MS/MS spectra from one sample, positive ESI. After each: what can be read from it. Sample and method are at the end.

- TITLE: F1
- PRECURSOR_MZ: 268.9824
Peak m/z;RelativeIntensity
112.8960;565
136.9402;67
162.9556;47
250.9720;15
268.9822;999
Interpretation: Likely inorganic or metal-containing ion. Collision energy 27.5.

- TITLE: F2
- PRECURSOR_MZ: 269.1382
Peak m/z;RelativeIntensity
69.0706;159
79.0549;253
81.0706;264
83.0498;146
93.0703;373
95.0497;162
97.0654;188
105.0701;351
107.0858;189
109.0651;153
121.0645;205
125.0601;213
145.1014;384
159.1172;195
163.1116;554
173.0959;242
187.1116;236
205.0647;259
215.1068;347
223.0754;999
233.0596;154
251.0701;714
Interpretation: C14H21O5+; most likely C14H20O5 as [M+H]+. No structure assigned. Collision energy 27.5.
Peaks: 69.0706: C5H9+; 79.0549: C6H7+; 81.0706: C6H9+; 83.0498: C5H7O+; 93.0703: C7H9+; 95.0497: C6H7O+; 97.0654: C6H9O+; 105.0701: C8H9+; 107.0858: C8H11+; 109.0651: C7H9O+; 121.0645: C8H9O+; 125.0601: C7H9O2+; 145.1014: C11H13+; 159.1172: C12H15+; 163.1116: C11H15O+; 173.0959: C12H13O+; 187.1116: C13H15O+; 215.1068: C14H15O2+

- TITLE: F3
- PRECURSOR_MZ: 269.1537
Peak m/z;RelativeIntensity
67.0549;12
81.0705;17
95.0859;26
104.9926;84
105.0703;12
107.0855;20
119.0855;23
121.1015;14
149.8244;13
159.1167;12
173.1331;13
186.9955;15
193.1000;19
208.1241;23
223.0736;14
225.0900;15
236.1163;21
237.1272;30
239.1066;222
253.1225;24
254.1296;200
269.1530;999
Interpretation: Best ion formula, uncertain: C18H21O2+. Collision energy 27.5.
Peaks: 67.0549: C5H7+; 81.0705: C6H9+; 95.0859: C7H11+; 105.0703: C8H9+; 107.0855: C8H11+; 119.0855: C9H11+; 121.1015: C9H13+; 159.1167: C12H15+; 173.1331: C13H17+; 208.1241: C16H16+•; 237.1272: C17H17O+; 239.1066: C16H15O2+; 253.1225: C17H17O2+; 254.1296: C17H18O2+•; 269.1530: C18H21O2+ precursor

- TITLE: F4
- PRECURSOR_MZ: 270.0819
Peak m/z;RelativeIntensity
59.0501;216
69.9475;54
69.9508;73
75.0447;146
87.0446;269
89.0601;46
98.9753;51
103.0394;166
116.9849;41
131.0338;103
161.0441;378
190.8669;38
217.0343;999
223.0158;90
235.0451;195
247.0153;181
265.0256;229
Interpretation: C8H16NO9+; most likely C8H12O9 as [M+NH4]+. No structure assigned. Collision energy 27.5.
Peaks: 59.0501: C3H7O+; 75.0447: C3H7O2+; 87.0446: C4H7O2+; 89.0601: C4H9O2+; 103.0394: C4H7O3+; 131.0338: C5H7O4+; 161.0441: C6H9O5+; 217.0343: C8H9O7+; 235.0451: C8H11O8+

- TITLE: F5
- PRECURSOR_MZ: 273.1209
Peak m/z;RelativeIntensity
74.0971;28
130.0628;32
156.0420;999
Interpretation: Ranked ion formulas (unconfirmed): C8H22N2O6P+ (score 0.09, explains 87%). Collision energy 27.5.

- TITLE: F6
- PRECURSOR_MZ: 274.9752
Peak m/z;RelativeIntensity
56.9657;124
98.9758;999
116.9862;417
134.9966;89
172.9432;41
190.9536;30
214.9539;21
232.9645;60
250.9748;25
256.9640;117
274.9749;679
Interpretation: Likely inorganic or metal-containing ion. Collision energy 27.5.

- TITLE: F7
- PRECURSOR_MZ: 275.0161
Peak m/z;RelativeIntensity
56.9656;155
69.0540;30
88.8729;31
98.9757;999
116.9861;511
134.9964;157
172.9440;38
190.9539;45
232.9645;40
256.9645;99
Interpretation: Likely inorganic or metal-containing ion. Collision energy 27.5.

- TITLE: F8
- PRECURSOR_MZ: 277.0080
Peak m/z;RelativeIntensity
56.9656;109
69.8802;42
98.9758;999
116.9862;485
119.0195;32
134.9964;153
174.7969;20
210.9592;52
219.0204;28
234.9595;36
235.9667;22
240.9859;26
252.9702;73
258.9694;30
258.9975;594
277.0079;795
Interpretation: Probably not a sample metabolite as such: calcium adduct ion, CaC4H13O11+. Collision energy 27.5.

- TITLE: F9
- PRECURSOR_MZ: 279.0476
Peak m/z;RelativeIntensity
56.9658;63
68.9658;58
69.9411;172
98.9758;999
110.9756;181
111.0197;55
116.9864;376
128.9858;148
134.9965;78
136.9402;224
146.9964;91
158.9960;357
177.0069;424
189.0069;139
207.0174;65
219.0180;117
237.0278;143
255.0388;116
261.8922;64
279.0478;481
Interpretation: Probably not a sample metabolite as such: calcium adduct ion, CaC5H16N2O7Na+. Collision energy 27.5.

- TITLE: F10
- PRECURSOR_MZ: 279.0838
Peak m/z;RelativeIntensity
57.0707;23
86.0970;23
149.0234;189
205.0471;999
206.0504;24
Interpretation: Best ion formula, uncertain: C12H16NaO6+. Collision energy 27.5.
Peaks: 149.0234: C8H5O3+; 205.0471: C9H10NaO4+

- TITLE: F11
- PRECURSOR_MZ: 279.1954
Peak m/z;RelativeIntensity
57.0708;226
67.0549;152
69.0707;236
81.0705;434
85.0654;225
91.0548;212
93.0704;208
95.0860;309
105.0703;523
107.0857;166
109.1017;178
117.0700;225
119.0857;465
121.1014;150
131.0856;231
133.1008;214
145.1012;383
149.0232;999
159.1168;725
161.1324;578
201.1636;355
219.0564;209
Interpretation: Composition C17H27O3+; not identified further. Collision energy 27.5.
Peaks: 57.0708: C4H9+; 67.0549: C5H7+; 69.0707: C5H9+; 81.0705: C6H9+; 85.0654: C5H9O+; 91.0548: C7H7+; 93.0704: C7H9+; 95.0860: C7H11+; 105.0703: C8H9+; 107.0857: C8H11+; 109.1017: C8H13+; 117.0700: C9H9+; 119.0857: C9H11+; 121.1014: C9H13+; 131.0856: C10H11+; 133.1008: C10H13+; 145.1012: C11H13+; 159.1168: C12H15+; 161.1324: C12H17+; 201.1636: C15H21+

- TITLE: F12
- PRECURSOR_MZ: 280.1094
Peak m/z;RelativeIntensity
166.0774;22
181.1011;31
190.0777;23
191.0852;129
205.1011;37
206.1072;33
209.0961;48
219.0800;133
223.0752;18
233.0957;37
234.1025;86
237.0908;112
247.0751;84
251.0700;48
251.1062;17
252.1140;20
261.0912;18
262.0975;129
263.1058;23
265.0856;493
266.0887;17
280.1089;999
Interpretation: Best ion formula, uncertain: C13H15FN3O3+. Collision energy 27.5.
Peaks: 166.0774: C8H9FN3+; 190.0777: C10H9FN3+; 191.0852: C10H10FN3+•; 219.0800: C11H10FN3O+•; 237.0908: C11H12FN3O2+•; 247.0751: C12H10FN3O2+•; 252.1140: C12H15FN3O2+; 265.0856: C12H12FN3O3+•; 280.1089: C13H15FN3O3+ precursor

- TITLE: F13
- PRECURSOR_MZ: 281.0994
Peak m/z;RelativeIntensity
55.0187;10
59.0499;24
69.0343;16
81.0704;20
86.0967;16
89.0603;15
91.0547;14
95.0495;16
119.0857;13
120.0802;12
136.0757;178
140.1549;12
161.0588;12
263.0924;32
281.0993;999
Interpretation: Small ions: 136.0757 C8H10NO+, 119.0857 C9H11+, 95.0495 C6H7O+, 91.0547 C7H7+, 89.0603 C4H9O2+, 86.0967 C5H12N+, 81.0704 C6H9+. Often a marker: 136.0757 (tyrosine immonium); isomers are possible. Collision energy 27.5.

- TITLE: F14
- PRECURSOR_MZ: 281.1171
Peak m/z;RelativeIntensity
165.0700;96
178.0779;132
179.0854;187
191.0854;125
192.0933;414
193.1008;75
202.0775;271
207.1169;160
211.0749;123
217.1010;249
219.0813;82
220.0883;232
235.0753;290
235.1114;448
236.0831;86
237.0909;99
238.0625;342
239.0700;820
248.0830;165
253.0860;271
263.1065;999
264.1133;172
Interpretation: C18H17O3+; most likely C18H16O3 as [M+H]+. No structure assigned. Collision energy 27.5.
Ranked candidates for C18H16O3 [M+H]+: Methylenedihydrotanshinquinone, C=C1CCCc2c1ccc1c2C(=O)C(=O)C2=C1OCC2C (31%); Cc1coc2c1C(=O)C(=O)c1c-2ccc2c1CCCCC2 (10%); CC1=Cc2c(ccc3c2C(=O)C(=O)C2=C3OC(C)C2)CC1 (6%); Cc1coc2c1C(=O)C(=O)c1c-2ccc2c1CCC(C)C2 (3%); Danshenxinkun B, Cc1cccc2c3c(ccc12)C(O)=C(C(C)C)C(=O)C3=O (3%); other (47%)
Peaks: 165.0700: C13H9+; 178.0779: C14H10+•; 179.0854: C14H11+; 191.0854: C15H11+; 192.0933: C15H12+•; 193.1008: C15H13+; 202.0775: C16H10+•; 207.1169: C16H15+; 211.0749: C14H11O2+; 217.1010: C17H13+; 219.0813: C16H11O+; 220.0883: C16H12O+•; 235.0753: C16H11O2+; 235.1114: C17H15O+; 237.0909: C16H13O2+; 238.0625: C15H10O3+•; 239.0700: C15H11O3+; 248.0830: C17H12O2+•; 253.0860: C16H13O3+; 263.1065: C18H15O2+

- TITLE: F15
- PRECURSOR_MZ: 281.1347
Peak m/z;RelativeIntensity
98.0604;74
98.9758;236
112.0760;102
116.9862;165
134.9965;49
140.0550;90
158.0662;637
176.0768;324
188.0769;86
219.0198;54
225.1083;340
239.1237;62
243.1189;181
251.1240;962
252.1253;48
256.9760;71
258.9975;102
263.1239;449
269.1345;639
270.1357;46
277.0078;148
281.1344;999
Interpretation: Precursor loses H2O to 263.1239, CH2O to 251.1240. Small ions: 112.0760 C6H10NO+, 98.0604 C5H8NO+. Collision energy 27.5.
